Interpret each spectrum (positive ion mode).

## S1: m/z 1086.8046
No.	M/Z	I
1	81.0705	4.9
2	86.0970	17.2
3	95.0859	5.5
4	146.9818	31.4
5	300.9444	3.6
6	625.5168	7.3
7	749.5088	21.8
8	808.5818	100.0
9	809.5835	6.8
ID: Fragments with one fitting formula: 95.0859 C7H11+, 86.0970 C5H12N+. Commonly read as 86.0970 (leucine or isoleucine immonium), though other structures fit. No confident formula. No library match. RT 10.4 min. Collision energy 40.

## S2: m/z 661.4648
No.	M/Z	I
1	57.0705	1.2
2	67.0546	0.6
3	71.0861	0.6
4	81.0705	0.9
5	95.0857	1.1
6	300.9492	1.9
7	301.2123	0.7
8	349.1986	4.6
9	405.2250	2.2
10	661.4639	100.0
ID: Ion C37H66NaO8+, likely [M+Na]+ of C37H66O8; structure open. (p = 0.96). RT 10.4 min. Collision energy 40.
Peak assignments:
- m/z 57.0705 C4H9+
- m/z 67.0546 C5H7+
- m/z 71.0861 C5H11+
- m/z 81.0705 C6H9+
- m/z 95.0857 C7H11+
- m/z 349.1986 C18H30NaO5+
- m/z 405.2250 C21H34NaO6+
- m/z 661.4639 C37H66NaO8+ precursor
Candidates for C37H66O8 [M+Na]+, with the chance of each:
- CCCCCCCCCCCCCCCC(=O)OCC(O)COC(=O)CC=CCC1C(O)CC(O)C1C=CC(O)CCCCC: 0.07
- CCCCCC(O)C=CC1C(O)CC(O)C1CC=CCC(=O)OCC(O)COC(=O)CCCCCCCCCCCCC(C)C: 0.06
- none of these: 0.87

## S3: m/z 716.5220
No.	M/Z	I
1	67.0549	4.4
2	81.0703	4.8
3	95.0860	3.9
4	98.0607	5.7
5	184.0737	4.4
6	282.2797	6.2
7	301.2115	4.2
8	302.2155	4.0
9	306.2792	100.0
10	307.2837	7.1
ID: Likely LNAPE 16:0/N-18:2, CCCCCC=CCC=CCCCCCCCC(=O)NCCOP(=O)(O)OCC(O)COC(=O)CCCCCCCCCCCCCCC or a close isomer (C39H74NO8P, [M+H]+). This ion alone may not settle the call. (p = 0.70). RT 10.4 min. Collision energy 40.
Peak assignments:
- m/z 67.0549 C5H7+
- m/z 81.0703 C6H9+
- m/z 98.0607 C5H8NO+
- m/z 184.0737 C5H15NO4P+
- m/z 282.2797 C18H36NO+
- m/z 306.2792 C20H36NO+

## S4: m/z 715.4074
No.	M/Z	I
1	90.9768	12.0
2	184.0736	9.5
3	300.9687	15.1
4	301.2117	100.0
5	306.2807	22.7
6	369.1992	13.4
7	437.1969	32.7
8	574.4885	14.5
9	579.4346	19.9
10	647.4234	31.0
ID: No confident formula. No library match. RT 10.4 min. Collision energy 40.

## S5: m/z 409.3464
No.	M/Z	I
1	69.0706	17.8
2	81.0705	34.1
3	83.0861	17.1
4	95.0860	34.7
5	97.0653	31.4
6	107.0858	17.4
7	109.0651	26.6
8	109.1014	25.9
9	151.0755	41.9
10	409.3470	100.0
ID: Ion formula C29H45O+; adduct and structure open. This ion alone may not settle the call. (p = 0.96) The spectrum may be mixed. RT 10.4 min. Collision energy 40.
Peak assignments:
- m/z 69.0706 C5H9+
- m/z 81.0705 C6H9+
- m/z 83.0861 C6H11+
- m/z 95.0860 C7H11+
- m/z 97.0653 C6H9O+
- m/z 107.0858 C8H11+
- m/z 109.0651 C7H9O+
- m/z 109.1014 C8H13+
- m/z 409.3470 C29H45O+ precursor

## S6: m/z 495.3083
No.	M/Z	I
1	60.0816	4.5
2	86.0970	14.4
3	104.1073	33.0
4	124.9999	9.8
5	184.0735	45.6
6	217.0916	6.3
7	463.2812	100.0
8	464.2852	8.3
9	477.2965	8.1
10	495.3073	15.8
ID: Fragments with one fitting formula: 104.1073 C5H14NO+, 86.0970 C5H12N+. Commonly read as 104.1073 (choline), though other structures fit. Formula candidates: C26H43N2O7+ (73% of fragment height). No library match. RT 10.4 min. Collision energy 40.

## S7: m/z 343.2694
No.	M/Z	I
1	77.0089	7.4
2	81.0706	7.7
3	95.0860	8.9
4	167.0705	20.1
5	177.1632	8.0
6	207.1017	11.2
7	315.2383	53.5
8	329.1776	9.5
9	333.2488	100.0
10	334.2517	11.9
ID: Losses from the precursor: C2H4 to 315.2383. Fragments with one fitting formula: 95.0860 C7H11+, 81.0706 C6H9+. No confident formula. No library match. RT 10.4 min. Collision energy 40.

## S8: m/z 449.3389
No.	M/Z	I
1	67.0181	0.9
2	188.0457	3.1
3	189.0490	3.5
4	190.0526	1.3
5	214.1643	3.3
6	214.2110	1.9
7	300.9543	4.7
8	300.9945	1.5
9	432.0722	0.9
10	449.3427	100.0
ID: Ion formula C29H46NaO2+; adduct and structure open. This ion alone may not settle the call. RT 10.4 min. Collision energy 40.

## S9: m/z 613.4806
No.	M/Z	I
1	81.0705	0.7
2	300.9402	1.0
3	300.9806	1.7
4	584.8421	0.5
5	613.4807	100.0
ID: Best ion formula, uncertain: C37H66NaO5+. This ion alone may not settle the call. RT 10.4 min. Collision energy 40.

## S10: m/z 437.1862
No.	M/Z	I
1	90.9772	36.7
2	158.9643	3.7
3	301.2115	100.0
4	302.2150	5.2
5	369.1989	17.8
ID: Formula candidates: C18H34N2O6PS+ (83% of fragment height). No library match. RT 10.4 min. Collision energy 40.

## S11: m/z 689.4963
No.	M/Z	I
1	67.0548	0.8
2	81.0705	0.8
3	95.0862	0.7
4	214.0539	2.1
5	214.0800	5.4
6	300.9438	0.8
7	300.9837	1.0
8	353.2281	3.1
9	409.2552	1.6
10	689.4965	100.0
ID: Best ion formula, uncertain: C39H70NaO8+. A better scan would help confirm this. RT 10.4 min. Collision energy 40.

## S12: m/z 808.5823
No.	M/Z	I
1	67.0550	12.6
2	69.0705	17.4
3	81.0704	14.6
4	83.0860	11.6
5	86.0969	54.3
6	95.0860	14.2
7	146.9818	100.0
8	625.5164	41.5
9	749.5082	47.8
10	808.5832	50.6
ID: Best ion formula, uncertain: C44H84NNaO8P+. (p = 0.77). RT 10.4 min. Collision energy 40.
Peak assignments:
- m/z 67.0550 C5H7+
- m/z 69.0705 C5H9+
- m/z 81.0704 C6H9+
- m/z 83.0860 C6H11+
- m/z 86.0969 C5H12N+
- m/z 95.0860 C7H11+
- m/z 146.9818 C2H5NaO4P+
- m/z 749.5082 C41H75NaO8P+ (C3H9N lost)
- m/z 808.5832 C44H84NNaO8P+ precursor

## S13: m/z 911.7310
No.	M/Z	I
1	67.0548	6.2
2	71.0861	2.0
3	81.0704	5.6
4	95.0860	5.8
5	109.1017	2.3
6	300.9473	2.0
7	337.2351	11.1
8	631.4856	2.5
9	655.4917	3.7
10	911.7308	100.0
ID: Best ion formula, uncertain: C55H100NaO8+. RT 10.4 min. Collision energy 40.
Peak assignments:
- m/z 67.0548 C5H7+
- m/z 71.0861 C5H11+
- m/z 81.0704 C6H9+
- m/z 95.0860 C7H11+
- m/z 109.1017 C8H13+
- m/z 337.2351 C18H34NaO4+
- m/z 655.4917 C39H68NaO6+
- m/z 911.7308 C55H100NaO8+ precursor

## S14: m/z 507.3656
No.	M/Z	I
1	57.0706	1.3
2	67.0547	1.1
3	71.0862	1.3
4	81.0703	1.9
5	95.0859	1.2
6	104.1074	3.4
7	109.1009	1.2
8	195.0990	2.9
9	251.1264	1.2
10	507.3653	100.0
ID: Fragments with one fitting formula: 109.1009 C8H13+, 104.1074 C5H14NO+, 95.0859 C7H11+, 81.0703 C6H9+, 71.0862 C5H11+, 67.0547 C5H7+, 57.0706 C4H9+. Commonly read as 104.1074 (choline), though other structures fit. No confident formula. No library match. RT 10.4 min. Collision energy 40.

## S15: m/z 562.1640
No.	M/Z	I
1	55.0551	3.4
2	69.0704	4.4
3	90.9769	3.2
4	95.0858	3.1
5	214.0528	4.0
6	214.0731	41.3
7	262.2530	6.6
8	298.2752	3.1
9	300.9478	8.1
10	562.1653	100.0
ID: Fragments with one fitting formula: 95.0858 C7H11+, 69.0704 C5H9+. Formula candidates: C19H37N3O10PS2+ (87% of fragment height). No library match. RT 10.4 min. Collision energy 40.

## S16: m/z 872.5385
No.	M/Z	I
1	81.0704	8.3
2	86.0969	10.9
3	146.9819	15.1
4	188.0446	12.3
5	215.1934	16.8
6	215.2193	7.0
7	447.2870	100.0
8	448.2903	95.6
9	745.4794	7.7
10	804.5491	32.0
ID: Fragments with one fitting formula: 86.0969 C5H12N+, 81.0704 C6H9+. No confident formula. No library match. RT 10.4 min. Collision energy 40.

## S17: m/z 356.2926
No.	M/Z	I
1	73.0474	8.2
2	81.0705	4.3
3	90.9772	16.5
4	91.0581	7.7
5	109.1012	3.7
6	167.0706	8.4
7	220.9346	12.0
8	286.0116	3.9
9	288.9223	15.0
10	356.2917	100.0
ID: Ion formula C22H39NNaO+; adduct and structure open. This ion alone may not settle the call. RT 10.4 min. Collision energy 40.

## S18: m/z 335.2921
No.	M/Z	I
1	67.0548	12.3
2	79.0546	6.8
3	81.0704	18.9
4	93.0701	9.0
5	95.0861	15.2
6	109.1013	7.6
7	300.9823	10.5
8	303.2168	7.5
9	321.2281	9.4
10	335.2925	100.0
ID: Fragments with one fitting formula: 109.1013 C8H13+, 95.0861 C7H11+, 93.0701 C7H9+, 81.0704 C6H9+, 79.0546 C6H7+, 67.0548 C5H7+. No confident formula. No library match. RT 10.4 min. Collision energy 40.

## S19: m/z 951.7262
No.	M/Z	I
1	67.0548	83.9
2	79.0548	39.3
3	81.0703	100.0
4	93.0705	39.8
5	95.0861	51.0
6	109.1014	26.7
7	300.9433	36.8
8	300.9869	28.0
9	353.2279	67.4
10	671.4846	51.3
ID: Best ion formula, uncertain: C57H100NaO9+. RT 10.4 min. Collision energy 40.
Peak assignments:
- m/z 67.0548 C5H7+
- m/z 79.0548 C6H7+
- m/z 81.0703 C6H9+
- m/z 93.0705 C7H9+
- m/z 95.0861 C7H11+
- m/z 109.1014 C8H13+
- m/z 353.2279 C27H29+

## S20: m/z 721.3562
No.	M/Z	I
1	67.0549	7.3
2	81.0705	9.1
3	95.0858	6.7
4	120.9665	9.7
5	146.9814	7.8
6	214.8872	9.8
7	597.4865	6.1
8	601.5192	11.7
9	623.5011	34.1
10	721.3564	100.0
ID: Ion C39H54NaO11+, likely [M+Na]+ of C39H54O11; structure open. RT 10.4 min. Collision energy 40.

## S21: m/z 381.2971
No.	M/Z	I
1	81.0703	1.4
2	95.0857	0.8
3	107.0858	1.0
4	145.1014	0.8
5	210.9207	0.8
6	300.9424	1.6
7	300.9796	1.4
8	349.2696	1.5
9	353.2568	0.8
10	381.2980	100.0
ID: Ion C21H42NaO4+, likely [M+Na]+ of C21H42O4; structure open. RT 10.4 min. Collision energy 40.

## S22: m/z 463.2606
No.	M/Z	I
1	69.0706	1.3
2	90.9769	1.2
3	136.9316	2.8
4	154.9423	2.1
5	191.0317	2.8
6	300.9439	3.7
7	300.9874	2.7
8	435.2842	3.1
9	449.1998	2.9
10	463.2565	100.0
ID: Fragments with one fitting formula: 69.0706 C5H9+. No confident formula. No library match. RT 10.4 min. Collision energy 40.

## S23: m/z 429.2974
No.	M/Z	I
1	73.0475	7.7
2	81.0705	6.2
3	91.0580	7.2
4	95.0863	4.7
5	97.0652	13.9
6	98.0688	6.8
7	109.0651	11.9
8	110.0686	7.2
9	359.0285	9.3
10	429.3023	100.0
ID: Fragments with one fitting formula: 109.0651 C7H9O+, 97.0652 C6H9O+, 95.0863 C7H11+, 81.0705 C6H9+. No confident formula. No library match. RT 10.5 min. Collision energy 40.

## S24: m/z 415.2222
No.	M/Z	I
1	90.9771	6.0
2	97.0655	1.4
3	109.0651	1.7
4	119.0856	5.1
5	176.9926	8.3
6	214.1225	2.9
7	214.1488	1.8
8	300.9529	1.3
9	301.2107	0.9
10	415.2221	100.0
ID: Likely CPA(16:0/0:0), CCCCCCCCCCCCCCCC(=O)OCC1COP(=O)(O)O1 or a close isomer (C19H37O6P, [M+Na]+). (p = 0.81). RT 10.5 min. Collision energy 40.
Peak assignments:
- m/z 97.0655 C6H9O+
- m/z 109.0651 C7H9O+
- m/z 119.0856 C9H11+
- m/z 176.9926 C3H7NaO5P+
- m/z 415.2221 C19H37NaO6P+ precursor
Candidates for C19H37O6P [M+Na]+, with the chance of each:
- CPA(16:0/0:0), CCCCCCCCCCCCCCCC(=O)OCC1COP(=O)(O)O1: 0.81
- none of these: 0.19

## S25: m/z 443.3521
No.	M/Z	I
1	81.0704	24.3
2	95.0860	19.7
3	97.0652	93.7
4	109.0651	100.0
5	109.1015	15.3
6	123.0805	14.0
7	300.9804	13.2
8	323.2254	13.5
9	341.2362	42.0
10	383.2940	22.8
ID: Ion C29H47O3+, likely [M+H]+ of C29H46O3; structure open. (p = 0.88). RT 10.5 min. Collision energy 40.
Peak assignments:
- m/z 81.0704 C6H9+
- m/z 95.0860 C7H11+
- m/z 97.0652 C6H9O+
- m/z 109.0651 C7H9O+
- m/z 109.1015 C8H13+
- m/z 123.0805 C8H11O+
- m/z 383.2940 C26H39O2+ (C3H8O lost)
Candidates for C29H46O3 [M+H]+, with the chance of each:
- C=CC(CCC(C)C1CCC2C3CCC4=CC(=O)CCC4(C)C3CCC12C)(OO)C(C)C: 0.26
- CC12CCC(=O)C=C1CCC1C2CCC2(C)C(CCCCCCCCCC(=O)O)CCC12: 0.04
- Testosterone decanoate, CCCCCCCCCC(=O)OC1CCC2C3CCC4=CC(=O)CCC4(C)C3CCC12C: 0.04
- CCC(CCC(C)C1CCC2C3CCC4=CC(=O)CCC4(C)C3CCC12C)C(C)C(=O)O: 0.03
- none of these: 0.63

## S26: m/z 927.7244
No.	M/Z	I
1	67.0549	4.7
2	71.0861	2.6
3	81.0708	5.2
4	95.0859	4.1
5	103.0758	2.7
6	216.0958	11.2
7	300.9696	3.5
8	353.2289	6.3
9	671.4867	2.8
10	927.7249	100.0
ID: Best ion formula, uncertain: C55H100NaO9+. (p = 0.83). RT 10.5 min. Collision energy 40.
Peak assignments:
- m/z 67.0549 C5H7+
- m/z 71.0861 C5H11+
- m/z 81.0708 C6H9+
- m/z 95.0859 C7H11+
- m/z 103.0758 C5H11O2+
- m/z 671.4867 C39H68NaO7+
- m/z 927.7249 C55H100NaO9+ precursor

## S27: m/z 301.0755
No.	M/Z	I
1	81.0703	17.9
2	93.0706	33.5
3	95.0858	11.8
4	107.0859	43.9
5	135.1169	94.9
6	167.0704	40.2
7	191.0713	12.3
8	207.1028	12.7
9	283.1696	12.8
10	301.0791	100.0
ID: Fragments with one fitting formula: 135.1169 C10H15+, 107.0859 C8H11+, 95.0858 C7H11+, 93.0706 C7H9+, 81.0703 C6H9+. No confident formula. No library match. The spectrum may be mixed. RT 10.5 min. Collision energy 40.

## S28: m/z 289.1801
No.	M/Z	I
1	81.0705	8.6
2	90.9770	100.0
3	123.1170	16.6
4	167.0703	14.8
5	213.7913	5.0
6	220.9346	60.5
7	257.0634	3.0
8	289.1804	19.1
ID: Best ion formula, uncertain: C18H25O3+. The call may need more than this one scan. Some main peaks are unassigned, so the spectrum may be mixed. The spectrum may be mixed. RT 10.5 min. Collision energy 40.

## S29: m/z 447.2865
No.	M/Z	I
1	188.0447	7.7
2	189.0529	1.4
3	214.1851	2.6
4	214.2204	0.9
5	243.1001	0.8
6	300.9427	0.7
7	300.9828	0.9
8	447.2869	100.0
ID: Ion C28H40NaO3+, likely [M+Na]+ of C28H40O3; structure open. This ion alone may not settle the call. (p = 0.86). RT 10.5 min. Collision energy 40.
Peak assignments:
- m/z 188.0447 C9H9NaO3+•
- m/z 189.0529 C9H10NaO3+
- m/z 243.1001 C13H16NaO3+
- m/z 447.2869 C28H40NaO3+ precursor

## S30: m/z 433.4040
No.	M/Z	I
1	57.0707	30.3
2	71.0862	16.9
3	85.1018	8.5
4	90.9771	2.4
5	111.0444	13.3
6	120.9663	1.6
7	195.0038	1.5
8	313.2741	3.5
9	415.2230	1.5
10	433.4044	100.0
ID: Ion C29H53O2+, likely [M+H]+ of C29H52O2; structure open. (p = 0.80). RT 10.5 min. Collision energy 40.
Peak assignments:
- m/z 57.0707 C4H9+
- m/z 71.0862 C5H11+
- m/z 85.1018 C6H13+
- m/z 111.0444 C6H7O2+
- m/z 433.4044 C29H53O2+ precursor
Candidates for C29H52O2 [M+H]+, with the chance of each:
- 5-Tricosyl-1,3-benzenediol, CCCCCCCCCCCCCCCCCCCCCCCc1cc(O)cc(O)c1: 0.30
- none of these: 0.70

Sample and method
Source: Triticum aestivum
Mass spectrometer: Thermo Q Exactive HF-X Orbitrap
Sample metadata: method: positive polarity, C18; material: grain; strain: Zhoumai 22; extract: 80% methanol; cultivar: ZM22; sample source: wheat grains
Dataset: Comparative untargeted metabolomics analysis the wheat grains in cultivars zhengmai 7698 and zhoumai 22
